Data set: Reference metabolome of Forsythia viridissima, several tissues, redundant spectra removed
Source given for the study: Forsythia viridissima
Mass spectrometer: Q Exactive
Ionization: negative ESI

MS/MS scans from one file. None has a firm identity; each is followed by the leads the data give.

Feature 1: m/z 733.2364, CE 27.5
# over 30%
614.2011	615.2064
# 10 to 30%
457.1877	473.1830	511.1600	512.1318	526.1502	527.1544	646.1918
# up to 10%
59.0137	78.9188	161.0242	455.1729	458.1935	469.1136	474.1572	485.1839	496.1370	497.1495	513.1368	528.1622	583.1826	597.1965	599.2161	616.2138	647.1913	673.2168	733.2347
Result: Tentative formulas, best first: C36H37N4O13-, score 0.14. By mass alone: 59.0137 C2H3O2-.

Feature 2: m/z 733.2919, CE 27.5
# over 30%
59.0138 [C2H3O2-]	61.9883	71.0138 [C3H3O2-]	113.0244 [C5H5O3-]	543.2807 [C27H43O11- (C6H6O7 lost)]
# 10 to 30%
73.0294 [C3H5O2-]	83.0139 [C4H3O2-]	85.0294 [C4H5O2-]	89.0244 [C3H5O3-]	101.0244 [C4H5O3-]	161.0453 [C6H9O5-]	525.2704 [C27H41O10-]	670.2208
# up to 10%
95.0139 [C5H3O2-]	109.0294 [C6H5O2-]	119.0349 [C4H7O4-]	125.0244 [C6H5O3-]	143.0348 [C6H7O4-]	150.0324	153.0194 [C7H5O4-]	161.0248 [C9H5O3-]	165.0194	165.0553 [C9H9O3-]	179.0559 [C6H11O6-]	544.2838	561.2910	585.2919 [C29H45O12- (C4H4O6 lost)]	603.3003
Result: Tentative composition C33H49O18-.

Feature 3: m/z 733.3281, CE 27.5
# over 30%
59.0137 [C2H3O2-]	71.0138 [C3H3O2-]	553.2648	733.3286 [C34H53O17- (precursor)]
# 10 to 30%
85.0294 [C4H5O2-]	89.0244 [C3H5O3-]	99.0451 [C5H7O2-]	101.0243 [C4H5O3-]	113.0246 [C5H5O3-]	119.0349 [C4H7O4-]	187.1338 [C10H19O3-]	207.1391 [C13H19O2-]	331.1767 [C16H27O7-]	349.1859	391.1967	554.2679
# up to 10%
69.9742	73.0294 [C3H5O2-]	83.0137 [C4H3O2-]	108.0216	135.0450 [C8H7O2-]	157.0861	161.0239	161.0454 [C6H9O5-]	189.1284 [C13H17O-]	251.1292 [C14H19O4-]	315.1075	629.2792
Result: Likely formula C34H54O17 ([M-H]-, ion C34H53O17-).

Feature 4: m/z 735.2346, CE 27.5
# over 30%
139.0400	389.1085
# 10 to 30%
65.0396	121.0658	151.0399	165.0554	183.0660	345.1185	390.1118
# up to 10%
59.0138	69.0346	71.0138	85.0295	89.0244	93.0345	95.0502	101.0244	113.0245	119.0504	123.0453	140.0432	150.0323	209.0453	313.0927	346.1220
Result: Tentative composition C31H43O20-.

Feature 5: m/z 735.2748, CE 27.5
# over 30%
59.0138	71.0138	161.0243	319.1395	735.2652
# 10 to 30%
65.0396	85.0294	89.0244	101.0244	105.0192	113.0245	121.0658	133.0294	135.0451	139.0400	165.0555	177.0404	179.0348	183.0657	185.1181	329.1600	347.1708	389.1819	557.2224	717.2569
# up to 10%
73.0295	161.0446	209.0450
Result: By mass alone: 139.0400 C7H7O3-, 121.0658 C8H9O-, 113.0245 C5H5O3-, 105.0192 C3H5O4-, 101.0244 C4H5O3-, 89.0244 C3H5O3-, 85.0294 C4H5O2-, 73.0295 C3H5O2-, 71.0138 C3H3O2-, 65.0396 C5H5-, 59.0138 C2H3O2-. Possible markers: 113.0245 (hexuronic acid or hexose fragment), 89.0244 (lactate).

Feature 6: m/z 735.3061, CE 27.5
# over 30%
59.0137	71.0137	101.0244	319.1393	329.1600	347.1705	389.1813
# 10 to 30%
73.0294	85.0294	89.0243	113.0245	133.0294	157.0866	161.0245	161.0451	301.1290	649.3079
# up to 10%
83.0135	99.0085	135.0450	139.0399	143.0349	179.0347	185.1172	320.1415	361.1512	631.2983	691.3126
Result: Neutral losses: C3H2O3 to 649.3079. By mass alone: 113.0245 C5H5O3-, 101.0244 C4H5O3-, 99.0085 C4H3O3-, 89.0243 C3H5O3-, 85.0294 C4H5O2-, 83.0135 C4H3O2-, 73.0294 C3H5O2-, 71.0137 C3H3O2-, 59.0137 C2H3O2-. Possible markers: 113.0245 (hexuronic acid or hexose fragment).

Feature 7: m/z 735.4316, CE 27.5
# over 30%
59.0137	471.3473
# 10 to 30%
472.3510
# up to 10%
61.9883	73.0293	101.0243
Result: Composition C40H63O12-; not identified further.

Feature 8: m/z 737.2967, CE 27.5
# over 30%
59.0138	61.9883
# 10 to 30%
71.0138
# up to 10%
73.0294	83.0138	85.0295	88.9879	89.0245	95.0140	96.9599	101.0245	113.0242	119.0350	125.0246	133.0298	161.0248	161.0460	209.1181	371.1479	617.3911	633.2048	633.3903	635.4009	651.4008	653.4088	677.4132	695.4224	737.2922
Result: By mass alone: 113.0242 C5H5O3-, 101.0245 C4H5O3-, 89.0245 C3H5O3-, 85.0295 C4H5O2-, 83.0138 C4H3O2-, 71.0138 C3H3O2-, 59.0138 C2H3O2-.

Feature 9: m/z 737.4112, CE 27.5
# over 30%
197.1181 [C11H17O3-]	737.4109 [C39H61O13- (precursor)]
# 10 to 30%
277.2169
# up to 10%
59.0138 [C2H3O2-]	61.9882	69.0345 [C4H5O-]	71.0137 [C3H3O2-]	71.0501	89.0245	101.0244 [C4H5O3-]	113.0246	125.0971	151.1126	153.1283	161.0971	179.1074 [C11H15O2-]	198.1214	223.0972	241.1077 [C12H17O5-]	253.0937	278.2196	477.1970
Result: Likely formula C39H62O13 ([M-H]-, ion C39H61O13-).

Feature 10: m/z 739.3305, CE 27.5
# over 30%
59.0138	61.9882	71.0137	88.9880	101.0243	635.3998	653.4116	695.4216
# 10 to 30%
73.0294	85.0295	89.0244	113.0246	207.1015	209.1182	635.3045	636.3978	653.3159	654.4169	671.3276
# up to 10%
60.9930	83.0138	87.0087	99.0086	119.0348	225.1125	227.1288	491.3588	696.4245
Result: By mass alone: 113.0246 C5H5O3-, 101.0243 C4H5O3-, 99.0086 C4H3O3-, 89.0244 C3H5O3-, 87.0087 C3H3O3-, 85.0295 C4H5O2-, 83.0138 C4H3O2-, 73.0294 C3H5O2-, 71.0137 C3H3O2-, 59.0138 C2H3O2-. Possible markers: 113.0246 (hexuronic acid or hexose fragment), 89.0244 (lactate).

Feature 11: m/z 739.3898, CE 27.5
# over 30%
88.9880 [C2HO4-]
# 10 to 30%
60.9930 [CHO3-]
# up to 10%
61.9883	89.0243 [C3H5O3-]
Result: Tentative composition C38H59O14-.

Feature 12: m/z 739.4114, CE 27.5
# over 30%
59.0138 [C2H3O2-]	71.0138 [C3H3O2-]	635.4011 [C32H59O12- (C3H4O4 lost)]	653.4113 [C32H61O13- (C3H2O3 lost)]	695.4221 [C34H63O14- (CO2 lost)]
# 10 to 30%
61.9883	73.0294 [C3H5O2-]	85.0295 [C4H5O2-]	101.0243 [C4H5O3-]	113.0244 [C5H5O3-]	636.4044	654.4136
# up to 10%
72.9929	83.0138 [C4H3O2-]	87.0089 [C3H3O3-]	89.0244 [C3H5O3-]	95.0137 [C5H3O2-]	97.0293	99.0089 [C4H3O3-]	111.0086	119.0347	121.0294 [C7H5O2-]	125.0246 [C6H5O3-]	161.0453 [C6H9O5-]	329.3056	473.3460	491.3587 [C26H51O8-]	696.4189
Result: Tentative composition C35H63O16-.

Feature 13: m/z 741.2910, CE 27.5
# over 30%
741.2911 [C42H45O12- (precursor)]
# 10 to 30%
83.0138 [C4H3O2-]	121.0295 [C7H5O2-]	136.0529 [C8H8O2-•]	491.1705
# up to 10%
55.0187 [C3H3O-]	59.0137 [C2H3O2-]	61.9881	93.0343	122.0384	123.0088	138.0319	161.0611	168.0426 [C8H8O4-•]	204.0427	213.0549	227.0339	227.0700	241.0503 [C14H9O4-]	255.0661 [C15H11O4-]	269.0823	475.1342	476.1431	490.1628	492.1738	505.1889 [C29H29O8-]	575.1905	726.2756
Result: Tentatively diarctigenin, COc1ccc(CC2COC(=O)C2Cc2cc(OC)c(O)c(-c3cc(CC4C(=O)OCC4Cc4ccc(OC)c(OC)c4)cc(OC)c3O)c2)cc1OC or a related isomer (C42H46O12, [M-H]-). Likely class: Furanoid lignans.
Structure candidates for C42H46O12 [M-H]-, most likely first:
- diarctigenin, COc1ccc(CC2COC(=O)C2Cc2cc(OC)c(O)c(-c3cc(CC4C(=O)OCC4Cc4ccc(OC)c(OC)c4)cc(OC)c3O)c2)cc1OC 0.26
- not listed 0.74

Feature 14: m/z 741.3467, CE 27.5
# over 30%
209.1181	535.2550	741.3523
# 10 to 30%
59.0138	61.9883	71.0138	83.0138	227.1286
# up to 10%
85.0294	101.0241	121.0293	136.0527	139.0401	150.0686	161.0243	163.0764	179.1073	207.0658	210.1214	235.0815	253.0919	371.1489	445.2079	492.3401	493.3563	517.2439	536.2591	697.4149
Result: By mass alone: 139.0401 C7H7O3-, 121.0293 C7H5O2-, 101.0241 C4H5O3-, 85.0294 C4H5O2-, 83.0138 C4H3O2-, 71.0138 C3H3O2-, 59.0138 C2H3O2-.

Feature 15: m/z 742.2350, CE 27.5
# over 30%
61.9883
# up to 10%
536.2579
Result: Tentative formulas, best first: C36H40NO16-, score 0.74.

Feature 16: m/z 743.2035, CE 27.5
# over 30%
88.9880 [C2HO4-]	161.0243 [C9H5O3-]	621.1816	653.2083 [C30H37O16- (C2H2O4 lost)]
# 10 to 30%
60.9930 [CHO3-]	133.0295 [C8H5O2-]	135.0452 [C8H7O2-]	151.0401 [C8H7O3-]	179.0349 [C9H7O4-]	654.2115
# up to 10%
59.0138	71.0137	109.0296	123.0453 [C7H7O2-]	150.0323	162.0276	175.0396	177.0551	203.0346 [C11H7O4-]	221.0458	300.0282	487.1454 [C21H27O13-]	609.1486	622.1857
Result: Tentative composition C32H39O20-.

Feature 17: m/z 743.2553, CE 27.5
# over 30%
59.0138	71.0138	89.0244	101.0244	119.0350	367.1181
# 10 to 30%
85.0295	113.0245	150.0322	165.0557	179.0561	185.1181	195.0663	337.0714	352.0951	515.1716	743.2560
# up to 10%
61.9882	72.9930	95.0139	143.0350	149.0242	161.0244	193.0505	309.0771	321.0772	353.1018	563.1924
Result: By mass alone: 113.0245 C5H5O3-, 101.0244 C4H5O3-, 95.0139 C5H3O2-, 89.0244 C3H5O3-, 85.0295 C4H5O2-, 72.9930 C2HO3-, 71.0138 C3H3O2-, 59.0138 C2H3O2-. Possible markers: 113.0245 (hexuronic acid or hexose fragment), 89.0244 (lactate).

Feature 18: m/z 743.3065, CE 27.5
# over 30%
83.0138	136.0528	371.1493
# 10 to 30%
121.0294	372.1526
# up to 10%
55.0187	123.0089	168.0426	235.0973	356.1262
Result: The ion at 371.1493 would be the monomer if this is a proton-bound dimer. By mass alone: 121.0294 C7H5O2-, 83.0138 C4H3O2-.

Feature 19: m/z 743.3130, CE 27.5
# over 30%
59.0137 [C2H3O2-]
# 10 to 30%
71.0138 [C3H3O2-]	269.1027 [C13H17O6-]
# up to 10%
73.0294 [C3H5O2-]	83.0139	85.0294 [C4H5O2-]	89.0244	101.0244 [C4H5O3-]	113.0244 [C5H5O3-]	161.0455 [C6H9O5-]	311.1136 [C15H19O7-]	387.2020
Result: Tentative composition C35H51O17-.
